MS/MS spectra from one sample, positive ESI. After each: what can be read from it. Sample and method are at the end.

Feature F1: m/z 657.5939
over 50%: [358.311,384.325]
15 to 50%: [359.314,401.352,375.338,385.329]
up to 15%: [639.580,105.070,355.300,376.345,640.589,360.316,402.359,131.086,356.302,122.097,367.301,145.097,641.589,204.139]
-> Best ion formula, uncertain: C42H77N2O3+. Retention time: 10.5 min.

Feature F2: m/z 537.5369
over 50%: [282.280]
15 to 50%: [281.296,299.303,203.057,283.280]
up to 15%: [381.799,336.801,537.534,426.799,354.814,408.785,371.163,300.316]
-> [M+H]+ of C34H68N2O2; a weak lead is N-[2-(hexadecanoylamino)ethyl]hexadecanamide, CCCCCCCCCCCCCCCC(=O)NCCNC(=O)CCCCCCCCCCCCCCC or something close to it. A better scan would help confirm this. Retention time: 10.8 min.
Chance of each structure for C34H68N2O2 [M+H]+: N-[2-(hexadecanoylamino)ethyl]hexadecanamide, CCCCCCCCCCCCCCCC(=O)NCCNC(=O)CCCCCCCCCCCCCCC: 0.56; none of these: 0.44
Peaks: 281.296 = C18H37N2+; 282.280 = C18H36NO+; 537.534 = C34H69N2O2+ precursor

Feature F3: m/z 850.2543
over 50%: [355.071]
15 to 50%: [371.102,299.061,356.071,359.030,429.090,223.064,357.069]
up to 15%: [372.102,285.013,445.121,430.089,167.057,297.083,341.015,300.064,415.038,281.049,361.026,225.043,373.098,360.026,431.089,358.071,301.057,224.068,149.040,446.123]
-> Reads as siloxane background ion. Retention time: 10.9 min.

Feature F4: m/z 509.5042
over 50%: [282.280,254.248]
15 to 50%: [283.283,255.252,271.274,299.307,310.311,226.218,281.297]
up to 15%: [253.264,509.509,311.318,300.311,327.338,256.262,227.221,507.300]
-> [M+H]+ of C32H64N2O2; a weak lead is N-[2-(tetradecanoylamino)ethyl]hexadecanamide, CCCCCCCCCCCCCCCC(=O)NCCNC(=O)CCCCCCCCCCCCC or something close to it. Retention time: 11.2 min.
Chance of each structure for C32H64N2O2 [M+H]+: N-[2-(tetradecanoylamino)ethyl]hexadecanamide, CCCCCCCCCCCCCCCC(=O)NCCNC(=O)CCCCCCCCCCCCC: 0.50; none of these: 0.50
Peaks: 226.218 = C14H28NO+; 253.264 = C16H33N2+; 254.248 = C16H32NO+; 271.274 = C16H35N2O+; 282.280 = C18H36NO+; 299.307 = C18H39N2O+; 310.311 = C20H40NO+; 509.509 = C32H65N2O2+ precursor

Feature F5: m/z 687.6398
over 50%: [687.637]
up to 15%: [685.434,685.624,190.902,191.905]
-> Ion formula C42H84N2NaO3+; adduct and structure open. This ion alone may not settle the call. Retention time: 11.3 min.

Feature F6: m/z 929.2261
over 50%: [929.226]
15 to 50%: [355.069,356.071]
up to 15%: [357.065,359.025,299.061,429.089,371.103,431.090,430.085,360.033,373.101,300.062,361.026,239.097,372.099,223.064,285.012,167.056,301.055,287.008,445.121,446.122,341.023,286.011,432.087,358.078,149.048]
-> Reads as siloxane background ion. Retention time: 11.4 min.

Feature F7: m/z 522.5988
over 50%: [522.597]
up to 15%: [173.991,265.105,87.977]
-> Best ion formula, uncertain: C36H76N+. Retention time: 11.7 min.

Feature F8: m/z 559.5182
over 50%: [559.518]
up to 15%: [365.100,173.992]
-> Ion formula C34H68N2NaO2+; adduct and structure open. This ion alone may not settle the call. Retention time: 11.9 min.

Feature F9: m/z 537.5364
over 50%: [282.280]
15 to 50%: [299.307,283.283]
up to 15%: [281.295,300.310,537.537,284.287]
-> [M+H]+ of C34H68N2O2; a weak lead is N-[2-(hexadecanoylamino)ethyl]hexadecanamide, CCCCCCCCCCCCCCCC(=O)NCCNC(=O)CCCCCCCCCCCCCCC or something close to it. Retention time: 12.0 min.
Chance of each structure for C34H68N2O2 [M+H]+: N-[2-(hexadecanoylamino)ethyl]hexadecanamide, CCCCCCCCCCCCCCCC(=O)NCCNC(=O)CCCCCCCCCCCCCCC: 0.68; none of these: 0.32
Peaks: 281.295 = C18H37N2+; 282.280 = C18H36NO+; 299.307 = C18H39N2O+; 537.537 = C34H69N2O2+ precursor

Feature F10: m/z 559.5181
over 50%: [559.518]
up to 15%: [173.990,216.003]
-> Reads as inorganic or metal-containing ion. A better scan would help confirm this. Retention time: 12.5 min.

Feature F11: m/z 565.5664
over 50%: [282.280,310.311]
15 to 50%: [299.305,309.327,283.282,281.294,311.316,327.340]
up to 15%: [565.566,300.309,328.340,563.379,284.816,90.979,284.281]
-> Best ion formula, uncertain: C36H73N2O2+. The call may need more than this one scan. Retention time: 13.1 min.
Chance of each structure for C36H72N2O2 [M+H]+: N-[2-(hexadecanoylamino)ethyl]octadecanamide, CCCCCCCCCCCCCCCCCC(=O)NCCNC(=O)CCCCCCCCCCCCCCC: 0.10; CCCCCCCCCCCCCCCC(=O)NCCN(CC)C(=O)CCCCCCCCCCCCCCC (in silico): 0.04; none of these: 0.86
Peaks: 282.280 = C18H36NO+; 309.327 = C20H41N2+; 310.311 = C20H40NO+; 565.566 = C36H73N2O2+ precursor

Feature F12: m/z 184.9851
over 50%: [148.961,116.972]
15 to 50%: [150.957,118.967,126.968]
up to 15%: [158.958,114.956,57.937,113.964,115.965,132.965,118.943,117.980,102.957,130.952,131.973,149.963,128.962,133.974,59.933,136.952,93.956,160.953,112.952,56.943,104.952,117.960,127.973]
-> Reads as inorganic or metal-containing ion. Retention time: 13.2 min.

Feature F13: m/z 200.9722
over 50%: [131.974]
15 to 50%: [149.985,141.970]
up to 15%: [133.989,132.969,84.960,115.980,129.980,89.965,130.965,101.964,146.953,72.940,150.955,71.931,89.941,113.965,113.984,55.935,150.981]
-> Reads as inorganic or metal-containing ion. Retention time: 13.4 min.

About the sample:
Source given for the study: food metagenome
MS platform: maXis
Sample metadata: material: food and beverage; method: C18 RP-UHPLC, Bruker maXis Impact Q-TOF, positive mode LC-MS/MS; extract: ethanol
Project: Global Foodomics dataset 3500
Keywords: food
Repository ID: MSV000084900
